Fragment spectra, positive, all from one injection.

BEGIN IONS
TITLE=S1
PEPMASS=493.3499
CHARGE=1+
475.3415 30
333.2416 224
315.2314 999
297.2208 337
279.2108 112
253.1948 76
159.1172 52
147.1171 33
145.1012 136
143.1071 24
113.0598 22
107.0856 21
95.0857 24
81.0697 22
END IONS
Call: Ion C29H49O6+, likely [M+H]+ of C29H48O6; structure open. Observed at 381 s.
Peaks: 145.1012 C11H13+; 159.1172 C12H15+; 253.1948 C19H25+; 315.2314 C21H31O2+; 333.2416 C21H33O3+

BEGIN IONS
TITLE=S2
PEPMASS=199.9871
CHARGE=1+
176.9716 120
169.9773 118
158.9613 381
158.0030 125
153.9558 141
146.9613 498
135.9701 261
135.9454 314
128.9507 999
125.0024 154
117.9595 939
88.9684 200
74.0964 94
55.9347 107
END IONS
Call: Reads as inorganic or metal-containing ion. Observed at 384 s.

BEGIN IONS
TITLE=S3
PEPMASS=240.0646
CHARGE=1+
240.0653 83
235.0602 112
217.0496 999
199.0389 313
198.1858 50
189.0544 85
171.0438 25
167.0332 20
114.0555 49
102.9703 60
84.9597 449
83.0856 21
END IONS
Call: Probably not a sample metabolite as such: calcium adduct ion, CaC8H14N3O3+. Observed at 384 s.

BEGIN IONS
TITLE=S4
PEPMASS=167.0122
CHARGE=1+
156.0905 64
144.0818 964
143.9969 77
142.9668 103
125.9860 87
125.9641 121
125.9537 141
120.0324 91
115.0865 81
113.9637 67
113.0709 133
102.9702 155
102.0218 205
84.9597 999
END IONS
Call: Probably not a sample metabolite as such: calcium adduct ion, CaC5H7N2O2+. Observed at 389 s.

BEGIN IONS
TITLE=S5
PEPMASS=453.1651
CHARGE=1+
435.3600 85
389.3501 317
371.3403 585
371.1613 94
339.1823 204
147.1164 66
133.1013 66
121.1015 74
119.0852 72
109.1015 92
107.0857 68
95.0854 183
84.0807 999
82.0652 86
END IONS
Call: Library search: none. No formula scored well. Small ions: 147.1164 C11H15+, 133.1013 C10H13+, 121.1015 C9H13+, 119.0852 C9H11+, 109.1015 C8H13+, 107.0857 C8H11+, 95.0854 C7H11+, 84.0807 C5H10N+, 82.0652 C5H8N+. Possible markers: 84.0807 (lysine or pipecolate immonium). Observed at 392 s.

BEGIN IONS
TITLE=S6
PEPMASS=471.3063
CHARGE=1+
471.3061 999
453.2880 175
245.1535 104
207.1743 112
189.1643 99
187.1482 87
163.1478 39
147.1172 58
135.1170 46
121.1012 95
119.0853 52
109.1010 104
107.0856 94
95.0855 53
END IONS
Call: Ion formula probably C27H44NaO5+. This scan alone may not settle the call. Observed at 393 s.
Peaks: 95.0855 C7H11+; 107.0856 C8H11+; 109.1010 C8H13+; 119.0853 C9H11+; 121.1012 C9H13+; 135.1170 C10H15+; 147.1172 C11H15+; 163.1478 C12H19+; 187.1482 C14H19+; 189.1643 C14H21+; 207.1743 C14H23O+; 245.1535 C16H21O2+; 471.3061 C27H44NaO5+ (precursor)

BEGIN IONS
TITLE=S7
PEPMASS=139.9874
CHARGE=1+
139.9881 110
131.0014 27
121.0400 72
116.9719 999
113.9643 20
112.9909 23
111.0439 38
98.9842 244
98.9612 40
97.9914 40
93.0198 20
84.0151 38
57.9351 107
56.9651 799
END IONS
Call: Reads as inorganic or metal-containing ion. Observed at 394 s.

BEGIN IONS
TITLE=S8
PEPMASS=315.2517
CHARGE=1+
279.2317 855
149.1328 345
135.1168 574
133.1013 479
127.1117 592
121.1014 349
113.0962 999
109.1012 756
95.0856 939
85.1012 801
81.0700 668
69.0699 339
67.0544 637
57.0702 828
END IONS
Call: Ion C18H35O4+, likely [M+H]+ of C18H34O4; structure open. Likely class: Fatty Acyls. Observed at 395 s.
Peaks: 57.0702 C4H9+; 67.0544 C5H7+; 69.0699 C5H9+; 81.0700 C6H9+; 85.1012 C6H13+; 95.0856 C7H11+; 109.1012 C8H13+; 113.0962 C7H13O+; 121.1014 C9H13+; 127.1117 C8H15O+; 133.1013 C10H13+; 135.1168 C10H15+; 149.1328 C11H17+; 279.2317 C18H31O2+

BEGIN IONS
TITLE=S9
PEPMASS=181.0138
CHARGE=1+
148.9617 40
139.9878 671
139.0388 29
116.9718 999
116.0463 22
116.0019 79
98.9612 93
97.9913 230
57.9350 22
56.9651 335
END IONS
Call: Reads as inorganic or metal-containing ion. Observed at 395 s.

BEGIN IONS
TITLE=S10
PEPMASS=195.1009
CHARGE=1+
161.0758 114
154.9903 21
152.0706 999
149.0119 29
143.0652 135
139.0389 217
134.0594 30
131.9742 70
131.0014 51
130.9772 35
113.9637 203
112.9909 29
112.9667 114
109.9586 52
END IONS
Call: Composition C11H15O3+; not identified further. This scan alone may not settle the call. Much of the strong signal is not assigned to this ion. Observed at 396 s.

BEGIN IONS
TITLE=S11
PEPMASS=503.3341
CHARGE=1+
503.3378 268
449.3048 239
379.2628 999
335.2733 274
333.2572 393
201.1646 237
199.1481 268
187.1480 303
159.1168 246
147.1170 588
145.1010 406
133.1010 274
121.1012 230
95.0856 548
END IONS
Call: Composition C30H47O6+; not identified further. Observed at 396 s.
Peaks: 95.0856 C7H11+; 121.1012 C9H13+; 133.1010 C10H13+; 145.1010 C11H13+; 147.1170 C11H15+; 159.1168 C12H15+; 187.1480 C14H19+; 199.1481 C15H19+; 201.1646 C15H21+; 335.2733 C25H35+; 449.3048 C30H41O3+; 503.3378 C30H47O6+ (precursor)

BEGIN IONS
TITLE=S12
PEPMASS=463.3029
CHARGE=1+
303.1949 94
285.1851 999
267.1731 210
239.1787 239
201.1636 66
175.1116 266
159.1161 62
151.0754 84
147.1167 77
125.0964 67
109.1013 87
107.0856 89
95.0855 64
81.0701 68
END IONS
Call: Ion formula probably C27H43O6+. Observed at 397 s.
Peaks: 81.0701 C6H9+; 95.0855 C7H11+; 107.0856 C8H11+; 109.1013 C8H13+; 125.0964 C8H13O+; 147.1167 C11H15+; 151.0754 C9H11O2+; 159.1161 C12H15+; 175.1116 C12H15O+; 201.1636 C15H21+; 239.1787 C18H23+; 285.1851 C19H25O2+; 303.1949 C19H27O3+

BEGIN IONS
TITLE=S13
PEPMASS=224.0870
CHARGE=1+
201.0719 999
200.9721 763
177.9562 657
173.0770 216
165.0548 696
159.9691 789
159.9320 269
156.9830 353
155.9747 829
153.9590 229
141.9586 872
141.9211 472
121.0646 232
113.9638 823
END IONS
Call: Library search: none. No formula scored well. Small ions: 121.0646 C8H9O+. Observed at 397 s.

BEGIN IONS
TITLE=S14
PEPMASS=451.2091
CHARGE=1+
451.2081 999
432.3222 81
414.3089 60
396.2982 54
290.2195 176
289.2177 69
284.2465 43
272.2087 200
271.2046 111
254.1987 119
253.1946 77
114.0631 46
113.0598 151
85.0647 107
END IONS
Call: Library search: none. No formula scored well. Small ions: 113.0598 C6H9O2+, 85.0647 C5H9O+. Observed at 398 s.

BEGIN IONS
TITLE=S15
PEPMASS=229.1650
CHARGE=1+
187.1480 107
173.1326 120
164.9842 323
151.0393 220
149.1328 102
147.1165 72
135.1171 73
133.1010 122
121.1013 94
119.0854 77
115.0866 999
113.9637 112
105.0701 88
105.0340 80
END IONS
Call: Ion formula probably C10H21N4O2+. This scan alone may not settle the call. Observed at 399 s.

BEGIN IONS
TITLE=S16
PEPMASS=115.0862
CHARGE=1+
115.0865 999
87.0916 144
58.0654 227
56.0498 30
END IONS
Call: Tentatively 1,3-Dimethyl-2-imidazolidinone, CN1CCN(C)C1=O (C5H10N2O, [M+H]+). Observed at 399 s.
Peaks: 56.0498 C3H6N+; 58.0654 C3H8N+; 87.0916 C4H11N2+; 115.0865 C5H11N2O+ (precursor)
Ranked candidates for C5H10N2O [M+H]+: 1,3-Dimethyl-2-imidazolidinone, CN1CCN(C)C1=O, p=68%; 1-methylpiperazin-2-one, CN1CCNCC1=O, p=7%; other, p=25%

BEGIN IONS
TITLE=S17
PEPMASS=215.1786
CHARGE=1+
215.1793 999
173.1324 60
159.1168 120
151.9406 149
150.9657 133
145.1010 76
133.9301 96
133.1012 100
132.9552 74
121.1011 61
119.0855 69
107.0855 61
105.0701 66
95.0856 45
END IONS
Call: Composition C16H23+; not identified further. This scan alone may not settle the call. Observed at 401 s.
Peaks: 95.0856 C7H11+; 105.0701 C8H9+; 107.0855 C8H11+; 119.0855 C9H11+; 121.1011 C9H13+; 133.1012 C10H13+; 145.1010 C11H13+; 159.1168 C12H15+; 173.1324 C13H17+; 215.1793 C16H23+ (precursor)

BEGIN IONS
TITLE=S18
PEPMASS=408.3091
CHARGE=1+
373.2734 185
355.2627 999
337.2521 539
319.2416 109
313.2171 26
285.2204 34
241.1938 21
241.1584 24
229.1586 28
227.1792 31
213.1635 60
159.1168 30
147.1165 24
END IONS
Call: Likely 7alpha-hydroxy-3-oxo-5beta-cholan-24-oate, CC(CCC(=O)O)C1CCC2C3C(O)CC4CC(=O)CCC4(C)C3CCC12C or a close isomer (C24H38O4, [M+NH4]+). Likely class: Steroids and steroid derivatives. Observed at 401 s.
Peaks: 213.1635 C16H21+; 319.2416 C24H31+; 337.2521 C24H33O+; 355.2627 C24H35O2+; 373.2734 C24H37O3+
Ranked candidates for C24H38O4 [M+NH4]+: 12alpha-hydroxy-3-oxo-5beta-cholan-24-oate, CC(CCC(=O)O)C1CCC2C3CCC4CC(=O)CCC4(C)C3CC(O)C12C, p=28%; 7alpha-hydroxy-3-oxo-5beta-cholan-24-oate, CC(CCC(=O)O)C1CCC2C3C(O)CC4CC(=O)CCC4(C)C3CCC12C, p=21%; CC(CCC(=O)O)C1CCC2C3CC(=O)C4CC(O)CCC4(C)C3CCC12C, p=3%; other, p=48%

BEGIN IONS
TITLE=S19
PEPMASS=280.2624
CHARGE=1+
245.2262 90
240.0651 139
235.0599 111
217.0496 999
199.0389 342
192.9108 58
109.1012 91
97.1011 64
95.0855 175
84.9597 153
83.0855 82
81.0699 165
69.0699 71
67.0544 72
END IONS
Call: Composition C18H34NO+; not identified further. This ion alone may not settle the call. Much of the strong signal is not assigned to this ion. Observed at 405 s.

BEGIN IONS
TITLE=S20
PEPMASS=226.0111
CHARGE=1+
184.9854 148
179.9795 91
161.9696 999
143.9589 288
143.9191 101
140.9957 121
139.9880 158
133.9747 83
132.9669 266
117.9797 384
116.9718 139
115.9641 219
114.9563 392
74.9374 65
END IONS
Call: Reads as inorganic or metal-containing ion. Observed at 406 s.

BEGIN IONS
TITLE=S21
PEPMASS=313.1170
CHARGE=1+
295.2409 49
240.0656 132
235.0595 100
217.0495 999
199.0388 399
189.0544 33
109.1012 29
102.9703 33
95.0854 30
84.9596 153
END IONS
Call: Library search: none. Formula candidates: C17H17N2O4+ 0.88. If right, neutral C17H16N2O4, [M+H]+. If C17H17N2O4+: main product ions: 240.0656 C14H10NO3+, 217.0495 C12H9O4+, 199.0388 C12H7O3+. Observed at 409 s.

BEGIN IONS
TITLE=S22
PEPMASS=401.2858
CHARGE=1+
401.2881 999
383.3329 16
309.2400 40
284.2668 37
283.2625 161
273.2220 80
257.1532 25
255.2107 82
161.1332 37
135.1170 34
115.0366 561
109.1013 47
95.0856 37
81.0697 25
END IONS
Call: Ion formula probably C20H42NaO6+. Observed at 411 s.
Peaks: 81.0697 C6H9+; 95.0856 C7H11+; 109.1013 C8H13+; 115.0366 C3H8NaO3+; 135.1170 C10H15+; 161.1332 C12H17+; 273.2220 C19H29O+; 283.2625 C18H35O2+; 309.2400 C17H34NaO3+; 401.2881 C20H42NaO6+ (precursor)

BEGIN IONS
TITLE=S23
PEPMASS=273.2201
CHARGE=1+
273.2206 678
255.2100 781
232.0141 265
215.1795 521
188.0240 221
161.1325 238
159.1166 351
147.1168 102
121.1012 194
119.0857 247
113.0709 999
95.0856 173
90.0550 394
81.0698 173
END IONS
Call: Ion formula probably C19H29O+. Observed at 413 s.
Peaks: 81.0698 C6H9+; 95.0856 C7H11+; 119.0857 C9H11+; 121.1012 C9H13+; 147.1168 C11H15+; 159.1166 C12H15+; 161.1325 C12H17+; 215.1795 C16H23+; 255.2100 C19H27+; 273.2206 C19H29O+ (precursor)
Ranked candidates: CC12CCC3C(CCC4=CCCCC43C)C1CC(=O)C2 as [M+H]+, p=16%; 5a-Androst-3-en-17-one, CC12CCC3C(CCC4C=CCCC43C)C1CCC2=O as [M+H]+, p=6%; Dihydrotestosterone, CC12CCC3C(CCC4CC(=O)CCC43C)C1CCC2O as [M+H-H2O]+, p=3%; other, p=75%

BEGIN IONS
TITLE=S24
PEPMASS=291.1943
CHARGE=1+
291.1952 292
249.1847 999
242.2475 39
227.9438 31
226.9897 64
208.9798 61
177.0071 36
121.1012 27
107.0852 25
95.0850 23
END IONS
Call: Composition C18H27O3+; not identified further. This scan alone may not settle the call. Observed at 415 s.
Peaks: 249.1847 C16H25O2+; 291.1952 C18H27O3+ (precursor)

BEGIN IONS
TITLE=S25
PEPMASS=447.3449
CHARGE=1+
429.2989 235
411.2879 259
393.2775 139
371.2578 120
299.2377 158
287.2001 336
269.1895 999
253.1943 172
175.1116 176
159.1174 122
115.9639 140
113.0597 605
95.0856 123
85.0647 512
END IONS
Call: Composition C28H47O4+; not identified further. This scan alone may not settle the call. Much of the strong signal is not assigned to this ion. Observed at 416 s.

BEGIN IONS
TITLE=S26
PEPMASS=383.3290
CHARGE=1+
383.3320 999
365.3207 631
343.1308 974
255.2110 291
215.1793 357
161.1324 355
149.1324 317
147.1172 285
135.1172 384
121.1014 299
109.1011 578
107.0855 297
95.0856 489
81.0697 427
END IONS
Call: Composition C27H43O+; not identified further. Observed at 418 s.
Peaks: 81.0697 C6H9+; 95.0856 C7H11+; 107.0855 C8H11+; 109.1011 C8H13+; 121.1014 C9H13+; 135.1172 C10H15+; 147.1172 C11H15+; 149.1324 C11H17+; 161.1324 C12H17+; 215.1793 C16H23+; 255.2110 C19H27+; 365.3207 C27H41+; 383.3320 C27H43O+ (precursor)

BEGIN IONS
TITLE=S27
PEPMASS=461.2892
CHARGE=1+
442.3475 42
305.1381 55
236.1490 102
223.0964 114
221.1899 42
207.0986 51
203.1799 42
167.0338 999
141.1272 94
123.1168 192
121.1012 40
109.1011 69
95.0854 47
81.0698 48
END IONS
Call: Ion formula probably C27H41O6+. This scan alone may not settle the call. Observed at 419 s.
Peaks: 81.0698 C6H9+; 95.0854 C7H11+; 109.1011 C8H13+; 123.1168 C9H15+; 141.1272 C9H17O+; 167.0338 C8H7O4+; 203.1799 C15H23+; 221.1899 C15H25O+; 223.0964 C12H15O4+; 305.1381 C17H21O5+

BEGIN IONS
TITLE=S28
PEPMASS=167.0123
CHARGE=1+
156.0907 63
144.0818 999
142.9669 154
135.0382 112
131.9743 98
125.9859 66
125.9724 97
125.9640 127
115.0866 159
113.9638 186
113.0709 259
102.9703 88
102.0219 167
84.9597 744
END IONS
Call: Reads as inorganic or metal-containing ion. This scan alone may not settle the call. Observed at 423 s.

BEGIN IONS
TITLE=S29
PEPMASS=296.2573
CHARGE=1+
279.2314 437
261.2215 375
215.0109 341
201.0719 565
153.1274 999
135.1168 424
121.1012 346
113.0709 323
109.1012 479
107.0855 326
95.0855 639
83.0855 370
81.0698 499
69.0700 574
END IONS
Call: Composition C18H34NO2+; not identified further. This scan alone may not settle the call. Observed at 424 s.
Peaks: 69.0700 C5H9+; 81.0698 C6H9+; 83.0855 C6H11+; 95.0855 C7H11+; 107.0855 C8H11+; 109.1012 C8H13+; 121.1012 C9H13+; 135.1168 C10H15+; 153.1274 C10H17O+; 261.2215 C18H29O+; 279.2314 C18H31O2+

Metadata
Source: Ovis aries
Mass spectrometer: Q Exactive
Extract: 50% methanol
Method: LC-MS/MS, Q Exactive, DDA
Material: feces
Title: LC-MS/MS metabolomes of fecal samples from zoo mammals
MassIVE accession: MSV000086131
